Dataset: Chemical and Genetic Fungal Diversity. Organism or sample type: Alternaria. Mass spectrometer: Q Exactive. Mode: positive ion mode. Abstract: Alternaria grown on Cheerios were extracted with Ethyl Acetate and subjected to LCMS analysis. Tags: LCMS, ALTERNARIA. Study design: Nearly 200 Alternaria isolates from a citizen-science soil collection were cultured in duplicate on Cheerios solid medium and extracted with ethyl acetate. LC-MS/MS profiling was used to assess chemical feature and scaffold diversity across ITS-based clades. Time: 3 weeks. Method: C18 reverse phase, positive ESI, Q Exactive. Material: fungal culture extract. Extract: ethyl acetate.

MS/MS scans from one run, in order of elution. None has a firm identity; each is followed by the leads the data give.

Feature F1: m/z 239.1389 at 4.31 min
125.023=4 C6H5O3+
142.050=4 C6H8NO3+ (C6H11N lost)
153.091=10 C9H13O2+ (C3H6N2O lost)
181.086=6 C10H13O3+ (C2H6N2 lost)
197.081=12
198.112=100 C10H16NO3+ (C2H3N lost)
199.116=6
Assignment: Tentative composition C12H19N2O3+.

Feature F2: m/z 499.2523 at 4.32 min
140.032=12 C4H7NNaO3+
207.074=14 C8H12N2NaO3+
225.084=33 C8H14N2NaO4+
338.168=100 C14H25N3NaO5+
339.171=9
499.252=40 C24H36N4NaO6+ precursor
Assignment: Tentative composition C24H36N4NaO6+.

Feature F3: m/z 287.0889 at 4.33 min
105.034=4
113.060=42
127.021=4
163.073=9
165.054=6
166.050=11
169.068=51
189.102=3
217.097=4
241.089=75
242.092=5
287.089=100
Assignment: Tentative composition C14H16NaO5+. A better scan would help confirm this.

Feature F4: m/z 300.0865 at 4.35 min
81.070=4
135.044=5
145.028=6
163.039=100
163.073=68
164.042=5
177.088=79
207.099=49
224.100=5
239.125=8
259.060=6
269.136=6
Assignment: Tentative composition C16H14NO5+. This ion alone may not settle the call. Some main peaks are unassigned, so the spectrum may be mixed.

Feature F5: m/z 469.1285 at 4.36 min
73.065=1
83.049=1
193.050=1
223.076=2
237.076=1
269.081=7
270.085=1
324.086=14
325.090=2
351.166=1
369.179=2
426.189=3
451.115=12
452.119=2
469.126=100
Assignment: Candidate ion formulas, none certain: C20H25N2O9S+ 0.12. Small ions: 73.065 C4H9O+.

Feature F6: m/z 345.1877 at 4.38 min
109.101=6 C8H13+
145.101=6
163.073=54 C6H7N6+
177.088=100 C7H9N6+
187.148=8
201.164=4
207.099=61
239.125=9 C9H15N6O2+
269.135=5 C10H17N6O3+ (C3H8O2 lost)
327.195=6
Assignment: Tentative composition C13H25N6O5+. This ion alone may not settle the call.

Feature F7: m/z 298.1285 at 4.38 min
95.086=5 C7H11+
111.044=7 C6H7O2+
147.080=5 C10H11O+
181.086=30 C10H13O3+
191.070=4 C11H11O3+
205.086=7 C12H13O3+ (C2H7NO3 lost)
209.117=16 C12H17O3+ (C2H3NO3 lost)
223.096=100 C12H15O4+ (C2H5NO2 lost)
224.102=13
298.128=21 C14H20NO6+ precursor
Assignment: Tentative composition C14H20NO6+.

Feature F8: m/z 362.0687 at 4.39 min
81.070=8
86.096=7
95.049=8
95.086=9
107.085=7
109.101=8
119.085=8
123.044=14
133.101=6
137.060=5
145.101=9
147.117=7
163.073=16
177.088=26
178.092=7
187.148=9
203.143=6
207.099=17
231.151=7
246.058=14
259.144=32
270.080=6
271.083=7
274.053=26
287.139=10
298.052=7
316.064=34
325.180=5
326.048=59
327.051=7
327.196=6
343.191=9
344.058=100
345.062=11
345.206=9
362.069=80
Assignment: Reads as iron adduct ion (FeC16H20NO5+).

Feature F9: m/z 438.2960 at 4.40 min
70.065=27 C4H8N+
86.096=100 C5H12N+
100.112=6 C6H14N+
184.133=47 C10H18NO2+
212.128=63 C11H18NO3+
213.131=4
294.076=7
325.212=5 C17H29N2O4+
438.296=16 C23H40N3O5+ precursor
Assignment: C23H40N3O5+; most likely C23H39N3O5 as [M+H]+. No structure assigned. Likely class: Peptidomimetics.

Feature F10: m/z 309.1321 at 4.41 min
67.054=4 C5H7+
79.054=3 C6H7+
81.034=3 C5H5O+
81.070=12 C6H9+
86.096=5
93.070=5 C7H9+
95.086=34 C7H11+
99.080=4 C6H11O+
105.070=6 C8H9+
107.086=4 C8H11+
109.065=3 C7H9O+
109.101=4 C8H13+
121.101=4 C9H13+
123.044=73 C7H7O2+
123.080=22 C8H11O+
133.101=4 C10H13+
141.091=5 C8H13O2+
147.117=4 C11H15+
155.107=5 C9H15O2+
167.034=4 C8H7O4+
169.049=32 C8H9O4+
193.049=6 C10H9O4+
195.029=4 C9H7O5+
203.106=6 C13H15O2+
212.972=15
226.951=14
230.982=21
246.148=4
253.998=6
273.113=4
273.185=8
286.086=6
287.045=3
291.123=8 C16H19O5+ (H2O lost)
291.196=9
309.131=100 C16H21O6+ precursor
Assignment: Tentative composition C16H21O6+. A better scan would help confirm this.
Ranked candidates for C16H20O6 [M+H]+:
- 11-Hydroxycurvularin, CC1CCCC(O)CC(=O)c2c(O)cc(O)cc2CC(=O)O1: 27%
- Sumalactone D, CC(O)C1CCCCC(=O)c2c(O)cc(O)cc2CC(=O)O1: 3%
- something else: 70%

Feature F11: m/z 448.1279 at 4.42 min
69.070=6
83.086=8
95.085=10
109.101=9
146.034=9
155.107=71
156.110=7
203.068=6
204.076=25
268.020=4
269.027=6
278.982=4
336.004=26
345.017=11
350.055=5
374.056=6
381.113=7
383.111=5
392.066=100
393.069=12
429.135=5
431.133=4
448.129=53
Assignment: Neutral losses: C4H8 to 392.066. Small ions: 155.107 C9H15O2+, 109.101 C8H13+, 95.085 C7H11+, 83.086 C6H11+, 69.070 C5H9+.

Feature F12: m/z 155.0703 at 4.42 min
55.055=8 C4H7+
57.034=2 C3H5O+ (C5H6O2 lost)
57.070=3 C4H9+ (C4H2O3 lost)
58.065=5
67.054=20 C5H7+ (C3H4O3 lost)
69.070=5 C5H9+ (C3H2O3 lost)
71.049=8 C4H7O+ (C4H4O2 lost)
72.937=4
79.054=2 C6H7+ (C2H4O3 lost)
81.034=2 C5H5O+ (C3H6O2 lost)
81.070=14 C6H9+ (C2H2O3 lost)
83.049=2 C5H7O+ (C3H4O2 lost)
83.086=9 C6H11+ (C2O3 lost)
85.065=5 C5H9O+ (C3H2O2 lost)
86.096=2
91.054=2 C7H7+ (CH2O2 + H2O lost)
93.070=4 C7H9+ (CH2O3 lost)
95.049=12 C6H7O+ (C2H4O2 lost)
95.086=21
99.044=4 C5H7O2+ (C3H4O lost)
109.028=6 C6H5O2+ (C2H6O lost)
109.065=12 C7H9O+ (CH2O2 lost)
109.101=47
110.104=2
111.044=3 C6H7O2+ (C2H4O lost)
111.080=3 C7H11O+ (CO2 lost)
113.060=4 C6H9O2+ (C2H2O lost)
113.964=9
114.091=3
127.039=10 C6H7O3+ (C2H4 lost)
128.107=3
131.974=5
137.023=17
137.060=14 C8H9O2+ (H2O lost)
137.096=13
155.070=100 C8H11O3+ precursor
Assignment: Ion formula C8H11O3+; adduct and structure open.

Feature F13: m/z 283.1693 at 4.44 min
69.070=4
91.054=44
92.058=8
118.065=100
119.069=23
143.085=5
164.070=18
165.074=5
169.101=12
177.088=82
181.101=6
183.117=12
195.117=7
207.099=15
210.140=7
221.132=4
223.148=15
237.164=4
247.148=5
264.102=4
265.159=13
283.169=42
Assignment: Tentative composition C19H23O2+. Some main peaks are unassigned, so the spectrum may be mixed.

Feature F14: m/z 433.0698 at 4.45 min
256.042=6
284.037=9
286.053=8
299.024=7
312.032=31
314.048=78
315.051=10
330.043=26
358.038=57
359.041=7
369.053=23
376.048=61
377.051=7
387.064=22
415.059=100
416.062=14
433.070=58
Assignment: Reads as iron adduct ion (FeC18H21N2O7+).

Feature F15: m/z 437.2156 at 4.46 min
70.065=1 C4H8N+
86.096=5 C5H12N+
125.021=2 C4H6NaO3+
179.070=1 C10H11O3+
184.133=2 C10H18NO2+
204.076=2
211.084=2 C11H12N2NaO+
212.128=3 C11H18NO3+
271.060=5
317.172=13 C17H26NaO4+
318.175=1
380.157=2 C19H23N3NaO4+ (C3H7N lost)
401.194=21
402.197=3
409.221=2 C21H30N4NaO3+ (CO lost)
419.204=7
420.206=1
437.215=100 C22H30N4NaO4+ precursor
Assignment: Likely Tentoxin, CC(C)CC1NC(=O)C(C)N(C)C(=O)CNC(=O)C(=Cc2ccccc2)N(C)C1=O or a close isomer (C22H30N4O4, [M+Na]+). A better scan would help confirm this.
Ranked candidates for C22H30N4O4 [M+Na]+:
- Tentoxin, CC(C)CC1NC(=O)C(C)N(C)C(=O)CNC(=O)C(=Cc2ccccc2)N(C)C1=O: 75%
- something else: 25%
